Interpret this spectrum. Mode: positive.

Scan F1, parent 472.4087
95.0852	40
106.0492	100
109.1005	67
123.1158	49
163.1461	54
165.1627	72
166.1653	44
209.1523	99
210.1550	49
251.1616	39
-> Low-mass fragments fit 165.1627 C12H21+, 123.1158 C9H15+, 109.1005 C8H13+, 106.0492 C3H8NO3+, 95.0852 C7H11+. Formula candidates: C26H54N3O4+ (73% of fragment height). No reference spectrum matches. Observed at 2134 s.

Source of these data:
Sample origin: Homo sapiens
MS platform: LTQ Orbitrap Velos
Sample metadata: method: lipidomics, positive mode, LC-MS/MS, LTQ Orbitrap Velos; material: primary human airway epithelial cells; treatment: icMERS-CoV infection; time: 48 h; extract: MPLEx chloroform/methanol, lipid phase
Dataset: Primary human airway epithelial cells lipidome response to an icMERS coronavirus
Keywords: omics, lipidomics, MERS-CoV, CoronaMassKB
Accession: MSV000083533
